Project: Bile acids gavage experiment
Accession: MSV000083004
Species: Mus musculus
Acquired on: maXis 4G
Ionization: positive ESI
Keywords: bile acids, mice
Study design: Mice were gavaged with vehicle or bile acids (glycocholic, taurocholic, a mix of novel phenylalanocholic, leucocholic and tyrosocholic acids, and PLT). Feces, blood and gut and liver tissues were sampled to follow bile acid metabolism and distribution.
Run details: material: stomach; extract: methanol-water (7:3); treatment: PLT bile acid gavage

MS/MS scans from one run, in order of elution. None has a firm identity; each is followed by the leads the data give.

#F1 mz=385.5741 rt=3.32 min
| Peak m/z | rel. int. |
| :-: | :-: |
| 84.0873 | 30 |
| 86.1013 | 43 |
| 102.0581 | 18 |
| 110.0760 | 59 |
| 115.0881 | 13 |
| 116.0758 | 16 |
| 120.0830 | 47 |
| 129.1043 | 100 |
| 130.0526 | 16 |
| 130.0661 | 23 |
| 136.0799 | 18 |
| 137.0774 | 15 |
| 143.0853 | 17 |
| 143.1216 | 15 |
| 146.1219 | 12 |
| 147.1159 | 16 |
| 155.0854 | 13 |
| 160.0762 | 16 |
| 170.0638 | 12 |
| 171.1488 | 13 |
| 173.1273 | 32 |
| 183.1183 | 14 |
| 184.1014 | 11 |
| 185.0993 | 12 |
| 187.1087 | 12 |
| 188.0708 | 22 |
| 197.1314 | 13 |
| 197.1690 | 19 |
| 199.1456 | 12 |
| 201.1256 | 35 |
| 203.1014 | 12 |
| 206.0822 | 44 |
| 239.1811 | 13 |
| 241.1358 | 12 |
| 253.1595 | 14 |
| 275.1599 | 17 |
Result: By mass alone: 155.0854 C12H11+, 143.0853 C11H11+, 130.0661 C9H8N+. Formula: undetermined. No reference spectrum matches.

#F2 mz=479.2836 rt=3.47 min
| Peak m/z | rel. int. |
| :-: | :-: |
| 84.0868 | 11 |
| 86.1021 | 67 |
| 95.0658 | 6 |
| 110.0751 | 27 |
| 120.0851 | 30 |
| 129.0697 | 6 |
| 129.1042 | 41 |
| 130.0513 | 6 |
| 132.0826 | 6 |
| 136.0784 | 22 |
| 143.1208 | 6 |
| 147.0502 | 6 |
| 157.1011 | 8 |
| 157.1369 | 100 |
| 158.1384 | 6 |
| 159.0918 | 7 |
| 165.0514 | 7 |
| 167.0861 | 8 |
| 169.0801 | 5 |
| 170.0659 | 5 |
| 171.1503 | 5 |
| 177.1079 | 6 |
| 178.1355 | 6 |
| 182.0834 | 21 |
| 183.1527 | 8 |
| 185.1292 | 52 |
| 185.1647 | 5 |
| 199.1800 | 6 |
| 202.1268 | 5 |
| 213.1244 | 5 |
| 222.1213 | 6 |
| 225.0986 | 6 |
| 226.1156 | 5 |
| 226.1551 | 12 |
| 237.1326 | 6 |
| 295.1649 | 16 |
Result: Best ion formula, uncertain: C24H39N4O6+. Much of the strong signal is not assigned to this ion.

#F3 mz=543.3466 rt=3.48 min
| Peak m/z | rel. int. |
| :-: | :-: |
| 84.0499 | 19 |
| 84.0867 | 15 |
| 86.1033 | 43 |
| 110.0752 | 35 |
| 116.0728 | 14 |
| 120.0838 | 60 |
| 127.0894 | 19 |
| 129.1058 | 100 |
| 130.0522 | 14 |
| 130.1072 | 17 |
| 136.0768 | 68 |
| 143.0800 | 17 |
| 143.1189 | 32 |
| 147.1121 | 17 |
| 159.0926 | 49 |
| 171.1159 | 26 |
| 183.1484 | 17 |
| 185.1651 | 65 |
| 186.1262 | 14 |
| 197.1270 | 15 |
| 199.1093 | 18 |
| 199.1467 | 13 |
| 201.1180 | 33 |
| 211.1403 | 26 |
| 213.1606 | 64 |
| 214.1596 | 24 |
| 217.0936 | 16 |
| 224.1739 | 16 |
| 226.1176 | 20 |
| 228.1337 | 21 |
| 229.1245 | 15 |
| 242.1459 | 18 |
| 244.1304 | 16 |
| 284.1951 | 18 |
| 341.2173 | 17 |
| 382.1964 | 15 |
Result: By mass alone: 143.1189 C7H15N2O+. Formula: undetermined. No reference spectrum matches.

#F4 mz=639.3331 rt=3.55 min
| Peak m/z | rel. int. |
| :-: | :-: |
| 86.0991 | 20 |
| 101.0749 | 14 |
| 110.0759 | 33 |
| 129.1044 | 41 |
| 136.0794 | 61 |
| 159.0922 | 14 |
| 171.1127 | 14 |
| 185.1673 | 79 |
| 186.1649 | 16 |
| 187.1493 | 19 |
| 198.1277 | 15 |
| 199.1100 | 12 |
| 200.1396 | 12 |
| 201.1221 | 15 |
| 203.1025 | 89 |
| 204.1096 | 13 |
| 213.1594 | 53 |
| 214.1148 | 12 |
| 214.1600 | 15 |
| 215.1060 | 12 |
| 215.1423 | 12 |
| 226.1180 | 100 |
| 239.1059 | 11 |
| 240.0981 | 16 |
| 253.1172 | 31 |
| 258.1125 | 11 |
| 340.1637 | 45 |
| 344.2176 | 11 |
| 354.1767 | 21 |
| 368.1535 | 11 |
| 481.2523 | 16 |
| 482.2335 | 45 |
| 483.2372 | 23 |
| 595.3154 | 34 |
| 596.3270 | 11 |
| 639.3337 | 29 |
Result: By mass alone: 159.0922 C10H11N2+. Formula: undetermined. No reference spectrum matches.

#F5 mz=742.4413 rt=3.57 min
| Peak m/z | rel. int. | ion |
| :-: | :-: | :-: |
| 101.0760 | 18 |  |
| 129.0687 | 14 |  |
| 129.1052 | 16 |  |
| 131.1223 | 16 |  |
| 146.0939 | 35 |  |
| 147.0810 | 16 | C10H11O+ |
| 225.1253 | 17 | C14H15N3+• |
| 226.1205 | 18 |  |
| 229.1298 | 13 | C9H17N4O3+ |
| 239.1144 | 17 | C10H15N4O3+ |
| 240.1003 | 29 | C11H10N7+ |
| 242.1480 | 100 |  |
| 245.1161 | 14 |  |
| 245.1873 | 23 | C12H25N2O3+ |
| 257.1252 | 86 |  |
| 258.1248 | 16 | C14H16N3O2+ |
| 325.1843 | 15 | C10H25N6O6+ |
| 353.1821 | 63 |  |
| 355.2299 | 16 | C12H31N6O6+ |
| 368.1546 | 25 |  |
| 370.2088 | 88 |  |
| 371.2024 | 15 |  |
| 385.1820 | 19 |  |
| 387.2350 | 38 |  |
| 466.2723 | 20 | C16H36N9O7+ |
| 481.2440 | 31 | C25H37O9+ |
| 483.2941 | 35 |  |
| 484.2840 | 23 | C16H38N9O8+ |
| 498.2656 | 82 |  |
| 499.2700 | 24 |  |
| 501.3051 | 31 |  |
| 583.3486 | 14 |  |
| 594.3217 | 30 | C22H44N9O10+ loss of C11H16 |
| 611.3514 | 74 | C27H47N8O8+ loss of C6H13NO2 |
| 612.3476 | 28 |  |
| 742.4411 | 42 | C33H60N9O10+ (precursor) |
Result: Ion C33H60N9O10+, likely [M+H]+ of C33H59N9O10; structure open. Confidence 0.83.

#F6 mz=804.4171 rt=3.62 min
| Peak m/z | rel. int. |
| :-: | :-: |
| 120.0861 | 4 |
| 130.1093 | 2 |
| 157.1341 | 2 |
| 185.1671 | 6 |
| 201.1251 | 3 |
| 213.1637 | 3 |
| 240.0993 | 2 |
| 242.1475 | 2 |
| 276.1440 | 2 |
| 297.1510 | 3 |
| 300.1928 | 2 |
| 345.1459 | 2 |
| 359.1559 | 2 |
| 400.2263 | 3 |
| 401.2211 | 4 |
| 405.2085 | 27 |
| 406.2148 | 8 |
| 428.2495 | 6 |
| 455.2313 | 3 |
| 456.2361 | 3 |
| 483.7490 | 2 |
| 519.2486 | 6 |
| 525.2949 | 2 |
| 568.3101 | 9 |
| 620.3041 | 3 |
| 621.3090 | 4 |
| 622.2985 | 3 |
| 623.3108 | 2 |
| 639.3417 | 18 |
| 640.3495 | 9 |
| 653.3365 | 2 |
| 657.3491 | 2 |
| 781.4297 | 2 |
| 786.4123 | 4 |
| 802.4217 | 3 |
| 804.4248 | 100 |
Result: Losses from the precursor: H2O to 786.4123. By mass alone: 157.1341 C8H17N2O+. Formula: undetermined. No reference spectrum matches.

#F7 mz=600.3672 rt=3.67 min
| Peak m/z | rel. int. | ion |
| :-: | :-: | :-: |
| 84.0499 | 13 |  |
| 84.0888 | 15 |  |
| 86.1003 | 19 |  |
| 101.0755 | 18 |  |
| 110.0745 | 15 |  |
| 128.0848 | 13 |  |
| 129.0687 | 26 |  |
| 129.1055 | 28 |  |
| 130.0577 | 12 |  |
| 136.0794 | 21 |  |
| 141.1045 | 11 |  |
| 146.0959 | 41 | C10H12N+ |
| 147.0807 | 13 | C10H11O+ |
| 159.0936 | 12 |  |
| 177.0562 | 17 |  |
| 185.1686 | 33 |  |
| 186.1266 | 12 |  |
| 211.1221 | 31 |  |
| 212.1032 | 14 | C9H14N3O3+ |
| 213.1552 | 12 |  |
| 228.1381 | 12 | C15H18NO+ |
| 229.1300 | 19 | C9H17N4O3+ |
| 239.1138 | 68 |  |
| 240.0984 | 100 |  |
| 241.1009 | 16 |  |
| 243.1271 | 13 |  |
| 257.1242 | 90 |  |
| 258.1279 | 16 |  |
| 325.1836 | 29 | C10H25N6O6+ |
| 341.2154 | 12 | C11H29N6O6+ |
| 352.1970 | 41 |  |
| 353.1801 | 59 |  |
| 370.2100 | 33 | C16H28N5O5+ |
| 371.2085 | 12 | C19H31O7+ |
| 452.2614 | 14 | C20H34N7O5+ loss of C7H16O3 |
| 582.3551 | 12 |  |
Result: Best ion formula, uncertain: C27H50N7O8+. This ion alone may not settle the call. Confidence 0.56.

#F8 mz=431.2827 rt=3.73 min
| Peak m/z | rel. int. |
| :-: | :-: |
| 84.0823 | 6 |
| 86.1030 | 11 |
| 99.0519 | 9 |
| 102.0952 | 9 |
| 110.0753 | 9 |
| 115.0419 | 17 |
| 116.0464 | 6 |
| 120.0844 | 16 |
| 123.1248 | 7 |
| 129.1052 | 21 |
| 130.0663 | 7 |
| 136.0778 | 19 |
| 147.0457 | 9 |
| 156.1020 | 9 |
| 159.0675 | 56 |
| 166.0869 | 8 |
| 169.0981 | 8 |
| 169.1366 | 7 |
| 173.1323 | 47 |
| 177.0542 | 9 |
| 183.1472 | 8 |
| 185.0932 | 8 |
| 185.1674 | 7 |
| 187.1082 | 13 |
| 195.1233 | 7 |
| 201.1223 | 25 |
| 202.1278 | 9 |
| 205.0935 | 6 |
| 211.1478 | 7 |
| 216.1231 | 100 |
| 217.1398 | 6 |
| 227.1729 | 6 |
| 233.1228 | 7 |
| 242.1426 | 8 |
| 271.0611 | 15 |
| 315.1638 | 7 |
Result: By mass alone: 173.1323 C13H17+. Formula: undetermined. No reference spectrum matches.

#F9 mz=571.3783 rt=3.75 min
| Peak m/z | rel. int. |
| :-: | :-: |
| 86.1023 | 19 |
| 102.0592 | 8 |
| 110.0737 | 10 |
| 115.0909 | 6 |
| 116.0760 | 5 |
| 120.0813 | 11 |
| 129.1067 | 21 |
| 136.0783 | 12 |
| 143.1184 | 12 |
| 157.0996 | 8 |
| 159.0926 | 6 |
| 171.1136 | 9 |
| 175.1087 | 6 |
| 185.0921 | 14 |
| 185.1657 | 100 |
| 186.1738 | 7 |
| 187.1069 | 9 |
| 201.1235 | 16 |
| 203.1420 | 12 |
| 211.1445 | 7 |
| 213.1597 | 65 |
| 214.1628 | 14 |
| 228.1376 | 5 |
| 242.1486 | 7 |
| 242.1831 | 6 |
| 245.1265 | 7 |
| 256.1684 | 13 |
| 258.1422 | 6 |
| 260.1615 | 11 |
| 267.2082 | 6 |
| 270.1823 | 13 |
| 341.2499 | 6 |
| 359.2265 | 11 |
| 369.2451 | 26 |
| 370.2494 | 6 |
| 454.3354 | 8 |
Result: By mass alone: 143.1184 C7H15N2O+, 120.0813 C8H10N+. Formula: undetermined. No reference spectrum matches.

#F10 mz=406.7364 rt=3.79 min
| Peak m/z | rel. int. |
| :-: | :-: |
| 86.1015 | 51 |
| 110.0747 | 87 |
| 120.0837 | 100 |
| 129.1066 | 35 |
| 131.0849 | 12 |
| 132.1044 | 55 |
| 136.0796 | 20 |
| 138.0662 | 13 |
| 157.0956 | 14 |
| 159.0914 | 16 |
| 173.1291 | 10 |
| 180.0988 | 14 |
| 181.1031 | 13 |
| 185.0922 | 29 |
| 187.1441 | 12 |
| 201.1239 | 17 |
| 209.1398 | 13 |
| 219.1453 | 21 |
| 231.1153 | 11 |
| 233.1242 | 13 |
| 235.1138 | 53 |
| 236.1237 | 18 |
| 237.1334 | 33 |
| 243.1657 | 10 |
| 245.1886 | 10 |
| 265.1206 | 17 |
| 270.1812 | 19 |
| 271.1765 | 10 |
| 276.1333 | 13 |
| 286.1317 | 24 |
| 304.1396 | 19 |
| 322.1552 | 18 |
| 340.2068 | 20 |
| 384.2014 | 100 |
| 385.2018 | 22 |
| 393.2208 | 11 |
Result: By mass alone: 159.0914 C10H11N2+, 138.0662 C6H8N3O+, 131.0849 C10H11+. Formula: undetermined. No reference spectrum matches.

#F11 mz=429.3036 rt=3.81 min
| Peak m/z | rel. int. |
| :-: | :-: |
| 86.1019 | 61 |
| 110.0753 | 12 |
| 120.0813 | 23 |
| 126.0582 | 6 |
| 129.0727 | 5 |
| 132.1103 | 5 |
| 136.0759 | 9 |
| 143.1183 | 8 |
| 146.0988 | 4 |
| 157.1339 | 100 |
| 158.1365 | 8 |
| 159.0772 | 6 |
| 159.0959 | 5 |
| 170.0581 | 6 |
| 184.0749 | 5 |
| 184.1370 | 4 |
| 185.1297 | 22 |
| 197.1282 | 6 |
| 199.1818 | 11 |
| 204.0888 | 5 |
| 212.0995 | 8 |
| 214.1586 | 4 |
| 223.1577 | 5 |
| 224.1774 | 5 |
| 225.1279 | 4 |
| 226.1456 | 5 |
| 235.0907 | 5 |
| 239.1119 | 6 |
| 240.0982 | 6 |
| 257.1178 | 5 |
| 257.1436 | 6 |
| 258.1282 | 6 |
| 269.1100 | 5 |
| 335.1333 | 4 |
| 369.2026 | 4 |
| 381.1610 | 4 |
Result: By mass alone: 157.1339 C8H17N2O+, 143.1183 C7H15N2O+, 136.0759 C8H10NO+, 120.0813 C8H10N+. Formula: undetermined. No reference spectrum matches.

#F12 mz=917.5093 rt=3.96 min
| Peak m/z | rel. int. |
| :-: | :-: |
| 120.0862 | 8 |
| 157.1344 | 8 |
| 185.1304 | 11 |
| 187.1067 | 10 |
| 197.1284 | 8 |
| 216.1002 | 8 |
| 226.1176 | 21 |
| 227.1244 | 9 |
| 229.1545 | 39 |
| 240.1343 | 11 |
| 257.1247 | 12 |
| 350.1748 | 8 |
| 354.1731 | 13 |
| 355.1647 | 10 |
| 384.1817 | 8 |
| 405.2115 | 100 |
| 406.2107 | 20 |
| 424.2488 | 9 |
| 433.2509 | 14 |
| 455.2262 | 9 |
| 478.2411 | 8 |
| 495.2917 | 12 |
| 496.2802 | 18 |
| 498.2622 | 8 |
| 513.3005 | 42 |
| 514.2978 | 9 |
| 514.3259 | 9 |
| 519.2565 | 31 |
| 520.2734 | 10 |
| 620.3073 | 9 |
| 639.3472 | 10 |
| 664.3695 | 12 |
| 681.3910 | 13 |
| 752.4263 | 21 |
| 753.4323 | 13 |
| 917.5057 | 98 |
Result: By mass alone: 157.1344 C8H17N2O+. Formula: undetermined. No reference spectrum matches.

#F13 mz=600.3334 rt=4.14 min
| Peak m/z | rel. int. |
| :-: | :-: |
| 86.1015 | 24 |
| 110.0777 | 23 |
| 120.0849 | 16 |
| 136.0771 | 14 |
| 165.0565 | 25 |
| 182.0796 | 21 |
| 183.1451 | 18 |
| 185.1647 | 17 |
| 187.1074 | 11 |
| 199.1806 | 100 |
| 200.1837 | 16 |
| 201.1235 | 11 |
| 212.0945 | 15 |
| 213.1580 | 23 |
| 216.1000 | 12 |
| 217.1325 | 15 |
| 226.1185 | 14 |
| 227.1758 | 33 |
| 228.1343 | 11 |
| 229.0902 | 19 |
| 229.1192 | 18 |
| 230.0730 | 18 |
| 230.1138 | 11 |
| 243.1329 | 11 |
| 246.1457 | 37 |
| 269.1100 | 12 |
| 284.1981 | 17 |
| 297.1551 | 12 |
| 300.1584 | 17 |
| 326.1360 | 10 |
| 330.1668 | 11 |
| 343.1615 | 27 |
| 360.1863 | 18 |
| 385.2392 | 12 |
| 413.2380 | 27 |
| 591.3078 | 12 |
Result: Formula: undetermined. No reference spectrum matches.

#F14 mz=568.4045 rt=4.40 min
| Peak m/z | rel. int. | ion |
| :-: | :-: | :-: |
| 97.0313 | 5 |  |
| 101.0747 | 7 |  |
| 103.0536 | 4 | C8H7+ |
| 104.1092 | 4 |  |
| 110.0756 | 7 |  |
| 120.0841 | 8 |  |
| 129.1110 | 6 |  |
| 147.0499 | 5 |  |
| 156.0687 | 4 |  |
| 158.0975 | 8 | C11H12N+ |
| 159.0950 | 6 |  |
| 177.0566 | 11 | C13H7N+• |
| 183.1533 | 12 |  |
| 184.0728 | 23 | C7H10N3O3+ |
| 184.1520 | 5 |  |
| 199.1824 | 24 |  |
| 204.1038 | 4 |  |
| 208.0602 | 4 | C10H10NO4+ |
| 211.1421 | 5 |  |
| 218.0832 | 4 |  |
| 225.2031 | 4 |  |
| 227.1764 | 43 | C12H23N2O2+ |
| 228.1677 | 5 |  |
| 229.1524 | 100 |  |
| 229.1982 | 5 |  |
| 230.1565 | 16 |  |
| 234.1160 | 4 |  |
| 253.1612 | 6 |  |
| 264.1227 | 5 | C14H18NO4+ |
| 282.1851 | 6 | C19H24NO+ |
| 324.2244 | 12 | C12H30N5O5+ |
| 338.1802 | 6 |  |
| 342.2388 | 10 | C17H32N3O4+ |
| 455.3078 | 5 |  |
| 535.2092 | 4 |  |
| 550.2982 | 5 |  |
Result: Best ion formula, uncertain: C29H54N5O6+. Confidence 0.52.

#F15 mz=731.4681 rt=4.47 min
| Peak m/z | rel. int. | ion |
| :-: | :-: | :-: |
| 102.0569 | 4 |  |
| 120.0852 | 3 |  |
| 166.0677 | 3 |  |
| 173.1309 | 3 |  |
| 177.0605 | 4 |  |
| 183.1518 | 44 |  |
| 184.1544 | 11 |  |
| 197.1109 | 3 |  |
| 199.1828 | 14 |  |
| 200.1914 | 3 |  |
| 207.0662 | 3 |  |
| 208.0673 | 5 |  |
| 211.1440 | 72 | C11H19N2O2+ |
| 212.1441 | 5 | C15H18N+ |
| 213.1257 | 4 |  |
| 215.1373 | 6 |  |
| 226.1160 | 3 |  |
| 227.1751 | 35 | C12H23N2O2+ |
| 228.1789 | 9 |  |
| 245.1316 | 4 |  |
| 249.1539 | 4 |  |
| 295.1654 | 17 |  |
| 324.2271 | 7 |  |
| 325.1848 | 3 |  |
| 340.2659 | 4 |  |
| 346.2155 | 3 |  |
| 374.2068 | 4 |  |
| 392.2170 | 100 |  |
| 393.2234 | 22 |  |
| 394.2240 | 7 |  |
| 409.3133 | 3 |  |
| 437.3156 | 5 |  |
| 490.2761 | 3 |  |
| 505.2991 | 10 | C21H41N6O8+ |
| 550.3951 | 4 |  |
| 729.3687 | 3 |  |
Result: Ion C38H63N6O8+, likely [M+H]+ of C38H62N6O8; structure open. Class: Polypeptides. Confidence 0.87.

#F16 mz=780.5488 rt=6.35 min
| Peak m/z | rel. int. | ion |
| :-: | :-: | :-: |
| 86.1010 | 4 |  |
| 104.1088 | 5 |  |
| 109.1068 | 4 |  |
| 123.1326 | 5 |  |
| 129.1062 | 3 |  |
| 146.9837 | 45 | C4H4O4P+ |
| 147.9911 | 5 |  |
| 164.9914 | 8 |  |
| 173.0608 | 3 |  |
| 184.0746 | 100 |  |
| 206.1036 | 3 |  |
| 209.0953 | 4 |  |
| 215.0623 | 3 |  |
| 263.2357 | 4 |  |
| 386.1654 | 3 |  |
| 438.1927 | 4 |  |
| 483.2435 | 8 |  |
| 484.2554 | 4 |  |
| 502.3260 | 3 |  |
| 522.3334 | 4 |  |
| 542.3098 | 7 |  |
| 575.5115 | 8 |  |
| 576.5173 | 4 |  |
| 576.9127 | 3 |  |
| 597.4783 | 16 |  |
| 598.4862 | 12 |  |
| 599.4918 | 4 |  |
| 622.9812 | 4 |  |
| 692.2802 | 5 |  |
| 720.4328 | 4 |  |
| 721.4849 | 18 |  |
| 722.4865 | 12 | C39H72NaO8P+• |
| 724.4794 | 4 |  |
| 780.5587 | 23 | C42H80NNaO8P+ (precursor) |
Result: Best ion formula, uncertain: C42H80NNaO8P+. Class: Glycerophospholipids. Confidence 0.62.
